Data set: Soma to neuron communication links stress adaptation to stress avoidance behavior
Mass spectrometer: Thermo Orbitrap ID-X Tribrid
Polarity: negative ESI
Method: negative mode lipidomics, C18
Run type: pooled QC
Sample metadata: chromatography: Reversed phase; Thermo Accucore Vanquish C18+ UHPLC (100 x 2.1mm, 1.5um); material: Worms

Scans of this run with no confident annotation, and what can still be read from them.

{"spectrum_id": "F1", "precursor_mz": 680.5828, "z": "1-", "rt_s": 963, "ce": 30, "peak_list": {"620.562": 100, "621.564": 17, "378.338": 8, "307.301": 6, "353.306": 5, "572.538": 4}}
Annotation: Ion C41H78NO6-, likely [M+CH3COO]- of C39H75NO4; structure open.
Annotated peaks: 307.301 C21H39O-; 353.306 C22H41O3-; 378.338 C24H44NO2-; 620.562 C39H74NO4-

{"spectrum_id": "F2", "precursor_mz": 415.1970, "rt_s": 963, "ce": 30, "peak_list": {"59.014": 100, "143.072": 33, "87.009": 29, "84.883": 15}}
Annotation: Ion formula probably C20H31O9-. The spectrum may be mixed.
Annotated peaks: 59.014 C2H3O2-; 87.009 C3H3O3-; 143.072 C7H11O3-

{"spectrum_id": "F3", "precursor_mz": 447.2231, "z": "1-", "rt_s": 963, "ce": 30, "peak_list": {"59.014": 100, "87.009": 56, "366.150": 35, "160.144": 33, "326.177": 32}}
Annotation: Ion formula probably C21H35O10-.
Annotated peaks: 59.014 C2H3O2-; 87.009 C3H3O3-

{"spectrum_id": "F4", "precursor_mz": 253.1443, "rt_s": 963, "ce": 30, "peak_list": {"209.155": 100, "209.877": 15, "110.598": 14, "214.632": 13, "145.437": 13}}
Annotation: Ion C14H21O4-, likely [M-H]- of C14H22O4; structure open. This scan alone may not settle the call. The spectrum may be mixed.
Annotated peaks: 209.155 C13H21O2-
Ranked candidates for C14H22O4 [M-H]-: C=C1C(=O)OC(CCCCCCCC)C1C(=O)O: 25%; none of these: 75%

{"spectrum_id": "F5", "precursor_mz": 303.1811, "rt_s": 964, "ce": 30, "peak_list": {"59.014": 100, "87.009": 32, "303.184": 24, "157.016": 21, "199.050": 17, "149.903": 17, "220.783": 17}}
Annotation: Ion formula probably C15H27O6-. The spectrum may be mixed.
Annotated peaks: 59.014 C2H3O2-; 87.009 C3H3O3-; 303.184 C15H27O6- (precursor)

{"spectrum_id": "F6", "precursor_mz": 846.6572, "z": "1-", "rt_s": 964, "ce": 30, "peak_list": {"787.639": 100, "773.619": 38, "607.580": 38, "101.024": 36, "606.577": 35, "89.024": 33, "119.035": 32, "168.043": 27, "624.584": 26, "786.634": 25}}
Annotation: Ion formula probably C47H90NO11-. What was isolated is the M+2 isotope of that ion.

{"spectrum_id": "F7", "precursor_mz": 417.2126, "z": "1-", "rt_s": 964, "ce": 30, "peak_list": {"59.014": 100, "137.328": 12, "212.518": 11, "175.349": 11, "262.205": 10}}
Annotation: Composition C20H33O9-; not identified further. This scan alone may not settle the call. The spectrum may be mixed.
Annotated peaks: 59.014 C2H3O2-

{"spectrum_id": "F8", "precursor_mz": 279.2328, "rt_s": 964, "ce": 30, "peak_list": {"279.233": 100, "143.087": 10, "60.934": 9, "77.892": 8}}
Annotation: Composition C18H31O2-; not identified further. Possibly formed in the source.

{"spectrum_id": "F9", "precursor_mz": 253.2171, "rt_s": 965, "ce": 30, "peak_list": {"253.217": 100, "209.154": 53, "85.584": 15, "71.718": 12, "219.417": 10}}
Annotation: Ion C16H29O2-, likely [M-H]- of C16H30O2; structure open. This scan alone may not settle the call. The spectrum may be mixed.
Annotated peaks: 209.154 C13H21O2-; 253.217 C16H29O2- (precursor)

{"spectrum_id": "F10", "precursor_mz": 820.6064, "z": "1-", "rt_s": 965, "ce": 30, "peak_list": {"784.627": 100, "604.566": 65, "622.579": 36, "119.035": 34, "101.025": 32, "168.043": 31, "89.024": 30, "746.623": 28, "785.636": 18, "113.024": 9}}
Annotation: Ion formula probably C45H87ClNO9-.
Annotated peaks: 89.024 C3H5O3-; 101.025 C4H5O3-; 113.024 C5H5O3-; 119.035 C4H7O4-; 168.043 C5H11ClNO3-; 604.566 C39H74NO3-; 622.579 C39H76NO4-

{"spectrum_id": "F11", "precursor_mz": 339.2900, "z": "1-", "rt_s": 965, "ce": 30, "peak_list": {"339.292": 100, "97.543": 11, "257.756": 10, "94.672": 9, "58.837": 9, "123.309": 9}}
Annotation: Composition C21H39O3-; not identified further. This scan alone may not settle the call. The spectrum may be mixed.

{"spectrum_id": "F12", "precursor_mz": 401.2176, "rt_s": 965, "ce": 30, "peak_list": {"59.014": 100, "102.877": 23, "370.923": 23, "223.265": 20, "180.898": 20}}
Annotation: Ion formula probably C20H33O8-. The spectrum may be mixed.
Annotated peaks: 59.014 C2H3O2-

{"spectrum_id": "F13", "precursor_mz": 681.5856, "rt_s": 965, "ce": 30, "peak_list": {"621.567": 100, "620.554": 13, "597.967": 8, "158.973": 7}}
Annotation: Composition C41H78NO6-; not identified further. What was isolated is the M+1 isotope of that ion.

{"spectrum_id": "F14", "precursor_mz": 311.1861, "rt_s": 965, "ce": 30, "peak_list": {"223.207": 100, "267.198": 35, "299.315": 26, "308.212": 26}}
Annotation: Ion C17H27O5-, likely [M-H]- of C17H28O5; structure open. The spectrum may be mixed.
Annotated peaks: 223.207 C15H27O-
Ranked candidates for C17H28O5 [M-H]-: COC(C)(C)CCCC(C)CC=C(C(=O)O)C(C)=CC(=O)O: 48%; none of these: 52%

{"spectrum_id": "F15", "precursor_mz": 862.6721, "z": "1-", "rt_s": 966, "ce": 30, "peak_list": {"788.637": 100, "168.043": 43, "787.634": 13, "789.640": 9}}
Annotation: Composition C47H94N2O9P-; not identified further. What was isolated is the M+1 isotope of that ion.

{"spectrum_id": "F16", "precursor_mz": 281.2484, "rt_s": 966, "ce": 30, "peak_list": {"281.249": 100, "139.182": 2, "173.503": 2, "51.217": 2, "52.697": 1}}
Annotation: Ion formula probably C18H33O2-. This scan alone may not settle the call.

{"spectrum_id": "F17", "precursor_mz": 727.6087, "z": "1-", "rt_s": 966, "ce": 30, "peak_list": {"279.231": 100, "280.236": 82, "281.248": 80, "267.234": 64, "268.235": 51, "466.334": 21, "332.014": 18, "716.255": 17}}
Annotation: Ion formula probably C43H83O8-. This ion alone may not settle the call.

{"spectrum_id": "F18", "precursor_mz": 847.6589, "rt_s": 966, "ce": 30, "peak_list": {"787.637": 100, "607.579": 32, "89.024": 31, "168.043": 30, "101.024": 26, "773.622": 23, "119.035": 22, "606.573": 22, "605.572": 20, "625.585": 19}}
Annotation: No annotation. The spectrum may be mixed.

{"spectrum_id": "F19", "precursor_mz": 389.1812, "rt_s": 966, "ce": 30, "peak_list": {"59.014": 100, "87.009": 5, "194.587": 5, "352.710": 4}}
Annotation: Composition C18H29O9-; not identified further. The spectrum may be mixed.
Annotated peaks: 59.014 C2H3O2-; 87.009 C3H3O3-

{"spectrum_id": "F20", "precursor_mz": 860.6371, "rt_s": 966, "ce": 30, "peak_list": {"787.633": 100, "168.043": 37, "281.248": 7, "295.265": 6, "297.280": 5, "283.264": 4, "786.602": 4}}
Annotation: Ion formula probably C47H91NO10P-.

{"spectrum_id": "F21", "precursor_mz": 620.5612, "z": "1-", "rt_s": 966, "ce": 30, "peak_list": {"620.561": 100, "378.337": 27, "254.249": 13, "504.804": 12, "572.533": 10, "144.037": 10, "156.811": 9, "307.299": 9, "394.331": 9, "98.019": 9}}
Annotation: A weak lead: Cer 39:2;O3, C39H75NO4, [M-H]-.

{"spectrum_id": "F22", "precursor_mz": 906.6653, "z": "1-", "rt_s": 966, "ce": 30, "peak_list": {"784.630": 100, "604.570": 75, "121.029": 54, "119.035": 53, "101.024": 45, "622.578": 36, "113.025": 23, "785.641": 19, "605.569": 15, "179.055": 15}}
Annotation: Ion formula probably C52H92NO11-.
Annotated peaks: 101.024 C4H5O3-; 113.025 C5H5O3-; 119.035 C4H7O4-; 121.029 C7H5O2-; 179.055 C6H11O6-; 622.578 C39H76NO4-; 784.630 C45H86NO9-

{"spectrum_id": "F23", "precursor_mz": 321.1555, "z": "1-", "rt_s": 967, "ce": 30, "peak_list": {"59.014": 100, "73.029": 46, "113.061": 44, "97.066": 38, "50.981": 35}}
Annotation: Ion formula probably C14H25O8-.
Annotated peaks: 59.014 C2H3O2-; 73.029 C3H5O2-; 97.066 C6H9O-; 113.061 C6H9O2-

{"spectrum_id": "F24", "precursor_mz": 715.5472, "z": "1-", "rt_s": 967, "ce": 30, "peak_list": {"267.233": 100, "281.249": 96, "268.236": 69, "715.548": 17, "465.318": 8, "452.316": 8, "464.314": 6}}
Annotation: Ion formula probably C40H77NO7P-.

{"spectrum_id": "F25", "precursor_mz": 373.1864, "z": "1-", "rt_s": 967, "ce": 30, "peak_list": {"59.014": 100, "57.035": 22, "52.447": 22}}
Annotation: Composition C18H29O8-; not identified further.
Annotated peaks: 57.035 C3H5O-; 59.014 C2H3O2-

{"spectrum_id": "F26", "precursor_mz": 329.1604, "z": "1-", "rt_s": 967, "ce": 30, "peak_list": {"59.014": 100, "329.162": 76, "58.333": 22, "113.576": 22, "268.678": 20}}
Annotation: Ion formula probably C16H25O7-. This scan alone may not settle the call. The spectrum may be mixed.
Annotated peaks: 59.014 C2H3O2-; 329.162 C16H25O7- (precursor)

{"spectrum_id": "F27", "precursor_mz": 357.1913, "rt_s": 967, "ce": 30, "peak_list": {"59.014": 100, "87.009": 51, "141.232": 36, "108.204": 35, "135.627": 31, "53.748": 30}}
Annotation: Composition C18H29O7-; not identified further. The spectrum may be mixed.
Annotated peaks: 59.014 C2H3O2-; 87.009 C3H3O3-

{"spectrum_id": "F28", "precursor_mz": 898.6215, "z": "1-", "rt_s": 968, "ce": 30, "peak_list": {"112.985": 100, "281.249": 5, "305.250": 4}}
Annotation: Likely the lipid HexCer 39:1;O3 (C45H87NO9, [M+CF3COO]-). This ion alone may not settle the call.
Annotated peaks: 112.985 C2F3O2-; 281.249 C18H33O2-; 305.250 C17H34FO3-

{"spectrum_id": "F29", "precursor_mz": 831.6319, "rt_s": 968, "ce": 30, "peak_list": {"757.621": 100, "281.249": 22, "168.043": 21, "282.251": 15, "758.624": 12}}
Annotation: Ion formula probably C46H89NO9P-. What was isolated is the M+1 isotope of that ion. The spectrum may be mixed.

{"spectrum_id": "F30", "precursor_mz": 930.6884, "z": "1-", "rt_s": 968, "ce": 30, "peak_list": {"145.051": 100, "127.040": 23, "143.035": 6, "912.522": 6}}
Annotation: Unknown.

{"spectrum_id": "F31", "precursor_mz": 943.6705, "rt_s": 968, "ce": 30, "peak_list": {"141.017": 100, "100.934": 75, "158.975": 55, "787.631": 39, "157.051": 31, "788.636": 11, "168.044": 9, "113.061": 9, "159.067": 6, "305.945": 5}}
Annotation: No annotation.

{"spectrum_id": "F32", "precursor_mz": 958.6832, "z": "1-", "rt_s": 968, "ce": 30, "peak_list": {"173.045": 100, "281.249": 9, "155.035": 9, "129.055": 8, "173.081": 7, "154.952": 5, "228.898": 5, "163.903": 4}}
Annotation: No annotation.

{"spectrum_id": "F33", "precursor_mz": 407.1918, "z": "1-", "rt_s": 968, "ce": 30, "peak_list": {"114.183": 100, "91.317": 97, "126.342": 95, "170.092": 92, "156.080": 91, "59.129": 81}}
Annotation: Ion formula probably C18H31O10-. This scan alone may not settle the call. Some main peaks are unassigned, so the spectrum may be mixed.

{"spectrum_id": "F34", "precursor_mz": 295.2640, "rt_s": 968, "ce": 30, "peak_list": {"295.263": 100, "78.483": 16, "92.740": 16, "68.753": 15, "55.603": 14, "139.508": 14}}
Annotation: Composition C19H35O2-; not identified further. Possibly formed in the source.
